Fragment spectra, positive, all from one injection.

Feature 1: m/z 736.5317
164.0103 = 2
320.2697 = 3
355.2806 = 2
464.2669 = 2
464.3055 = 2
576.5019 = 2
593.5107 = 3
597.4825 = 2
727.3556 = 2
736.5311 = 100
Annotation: Tentative composition C40H75NNaO9+. This ion alone may not settle the call. It comes off at 12.5 min.

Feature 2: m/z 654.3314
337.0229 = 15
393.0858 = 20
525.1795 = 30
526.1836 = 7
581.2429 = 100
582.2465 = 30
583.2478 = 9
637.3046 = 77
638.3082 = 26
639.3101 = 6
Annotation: Tentative composition C33H54NO8P2+. This spectrum alone may not be enough to confirm it. It comes off at 11.1 min.
Peak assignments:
- 637.3046 C33H51O8P2+ loss of NH3
- 581.2429 C29H43O8P2+ loss of C4H11N
- 525.1795 C25H35O8P2+
- 393.0858 C15H23O8P2+
Chance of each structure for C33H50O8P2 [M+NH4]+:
- CC(C)(C)c1ccc(OP2(=O)OCC3(CO2)COP(=O)(Oc2ccc(C(C)(C)C)cc2C(C)(C)C)OC3)c(C(C)(C)C)c1: 30%
- not listed: 70%

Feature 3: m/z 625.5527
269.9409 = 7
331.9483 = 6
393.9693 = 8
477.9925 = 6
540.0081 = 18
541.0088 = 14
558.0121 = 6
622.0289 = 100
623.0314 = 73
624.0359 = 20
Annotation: The ion is C37H73N2O5+. Much of the strong signal is not assigned to this ion. It comes off at 11.2 min.

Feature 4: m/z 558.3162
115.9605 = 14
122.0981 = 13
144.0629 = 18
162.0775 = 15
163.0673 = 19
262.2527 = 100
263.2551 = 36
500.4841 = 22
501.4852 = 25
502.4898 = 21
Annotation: No confident match or formula. It comes off at 11.0 min.

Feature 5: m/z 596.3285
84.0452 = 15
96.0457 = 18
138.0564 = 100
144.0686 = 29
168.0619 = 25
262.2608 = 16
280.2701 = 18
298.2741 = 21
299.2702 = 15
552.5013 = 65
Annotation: Small ions: 96.0457 C5H6NO+, 84.0452 C4H6NO+. Possible markers: 84.0452 (glutamate or glutamine fragment). It comes off at 11.8 min.

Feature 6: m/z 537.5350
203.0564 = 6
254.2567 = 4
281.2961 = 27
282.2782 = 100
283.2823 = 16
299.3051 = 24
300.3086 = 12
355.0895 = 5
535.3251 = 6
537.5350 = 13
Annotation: Ion C34H69N2O2+, likely [M+H]+ of C34H68N2O2; structure open. This scan alone may not settle the call. It comes off at 12.7 min.
Peak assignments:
- 537.5350 C34H69N2O2+ precursor
- 299.3051 C18H39N2O+
- 282.2782 C18H36NO+
- 281.2961 C18H37N2+
Chance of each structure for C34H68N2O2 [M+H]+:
- N-[2-(hexadecanoylamino)ethyl]hexadecanamide, CCCCCCCCCCCCCCCC(=O)NCCNC(=O)CCCCCCCCCCCCCCC: 18%
- 2-hexyl-N-[2-(2-hexyldecanoylamino)ethyl]decanamide, CCCCCCCCC(CCCCCC)C(=O)NCCNC(=O)C(CCCCCC)CCCCCCCC: 3%
- not listed: 79%

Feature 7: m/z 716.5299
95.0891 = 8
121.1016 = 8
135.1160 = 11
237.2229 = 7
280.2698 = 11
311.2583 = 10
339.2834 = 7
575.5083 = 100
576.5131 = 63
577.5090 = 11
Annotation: Mass differences fit C2H8NO4P to 575.5083. Small ions: 121.1016 C9H13+. It comes off at 11.7 min.

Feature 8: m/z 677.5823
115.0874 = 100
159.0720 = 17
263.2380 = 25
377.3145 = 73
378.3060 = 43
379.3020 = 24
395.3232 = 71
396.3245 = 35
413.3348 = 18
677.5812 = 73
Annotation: Small ions: 115.0874 C5H11N2O+. It comes off at 11.0 min.

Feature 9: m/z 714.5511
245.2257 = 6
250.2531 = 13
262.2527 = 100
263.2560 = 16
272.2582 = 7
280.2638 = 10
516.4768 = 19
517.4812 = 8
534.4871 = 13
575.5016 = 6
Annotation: A weak lead: HexCer 34:2;O3, C40H75NO9, [M+H]+. It comes off at 12.6 min.
Peak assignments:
- 575.5016 C37H67O4+
- 534.4871 C34H64NO3+
- 516.4768 C34H62NO2+
- 280.2638 C18H34NO+
- 272.2582 C16H34NO2+
- 262.2527 C18H32N+
- 250.2531 C17H32N+
- 245.2257 C18H29+

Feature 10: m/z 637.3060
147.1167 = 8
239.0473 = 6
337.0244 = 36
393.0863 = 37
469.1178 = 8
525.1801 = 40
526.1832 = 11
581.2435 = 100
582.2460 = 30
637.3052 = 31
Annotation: Tentative composition C23H46N6NaO13+. This scan alone may not settle the call. It comes off at 11.0 min.
Peak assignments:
- 637.3052 C23H46N6NaO13+ precursor
- 581.2435 C19H38N6NaO13+ loss of C4H8
- 525.1801 C15H30N6NaO13+
- 469.1178 C11H22N6NaO13+
- 147.1167 C11H15+

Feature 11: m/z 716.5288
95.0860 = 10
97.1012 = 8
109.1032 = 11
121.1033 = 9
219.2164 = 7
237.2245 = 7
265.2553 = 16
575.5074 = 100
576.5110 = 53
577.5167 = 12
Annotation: A weak lead: PE 34:2, C39H74NO8P, [M+H]+. This scan alone may not settle the call. It comes off at 11.7 min.
Peak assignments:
- 576.5110 C33H71NO4P+
- 575.5074 C37H67O4+
- 97.1012 C7H13+
- 95.0860 C7H11+

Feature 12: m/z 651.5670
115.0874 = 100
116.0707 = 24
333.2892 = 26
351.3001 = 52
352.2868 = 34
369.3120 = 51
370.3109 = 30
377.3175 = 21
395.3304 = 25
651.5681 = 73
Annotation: Ion C39H75N2O5+, likely [M+H]+ of C39H74N2O5; structure open. Likely class: Carboxylic acids and derivatives. This scan alone may not settle the call. It comes off at 11.3 min.
Peak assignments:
- 651.5681 C39H75N2O5+ precursor
- 395.3304 C23H43N2O3+
- 377.3175 C23H41N2O2+
- 369.3120 C21H41N2O3+
- 351.3001 C21H39N2O2+
- 333.2892 C21H37N2O+
- 116.0707 C5H10NO2+
- 115.0874 C5H11N2O+
Chance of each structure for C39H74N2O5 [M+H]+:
- CCCCCCCCC=CCCCCCCCC(=O)OC(CCCCCCCCCCCCC)CC(=O)NC(CCCN)C(=O)O (in silico): 8%
- CCCCCCCCC=CCCCCCCCC(=O)OC(CCCCCCCC)CCCCCCC(=O)NC(CCCN)C(=O)O: 6%
- not listed: 86%

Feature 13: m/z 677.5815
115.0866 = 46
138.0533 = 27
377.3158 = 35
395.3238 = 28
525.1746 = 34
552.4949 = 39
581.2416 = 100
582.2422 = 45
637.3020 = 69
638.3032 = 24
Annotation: Small ions: 115.0866 C5H11N2O+. It comes off at 11.1 min.

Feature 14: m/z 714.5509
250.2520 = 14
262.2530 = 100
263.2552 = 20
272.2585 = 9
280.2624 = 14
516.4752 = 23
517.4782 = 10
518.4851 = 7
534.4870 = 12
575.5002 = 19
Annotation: A weak lead: HexCer 34:2;O3, C40H75NO9, [M+H]+. It comes off at 12.5 min.
Peak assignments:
- 575.5002 C37H67O4+
- 534.4870 C34H64NO3+
- 516.4752 C34H62NO2+
- 280.2624 C18H34NO+
- 272.2585 C16H34NO2+
- 262.2530 C18H32N+
- 250.2520 C17H32N+

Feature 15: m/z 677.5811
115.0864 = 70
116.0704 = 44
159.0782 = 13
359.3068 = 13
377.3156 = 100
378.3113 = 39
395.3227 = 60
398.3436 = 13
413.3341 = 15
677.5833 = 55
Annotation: Small ions: 116.0704 C5H10NO2+, 115.0864 C5H11N2O+. It comes off at 11.2 min.

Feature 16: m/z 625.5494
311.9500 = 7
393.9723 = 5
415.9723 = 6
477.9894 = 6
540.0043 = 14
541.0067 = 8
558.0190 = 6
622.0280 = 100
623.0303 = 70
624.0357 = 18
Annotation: The ion is C37H73N2O5+. Much of the strong signal is not assigned to this ion. It comes off at 10.5 min.

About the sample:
Organism or sample type: Solanum tuberosum
Instrument: maXis Impact
Material: potato tuber
Strain: Russet Burbank
Method: C18 reversed-phase, positive polarity, maXis Impact
Flesh color: White
Treatment: Steamed
Title: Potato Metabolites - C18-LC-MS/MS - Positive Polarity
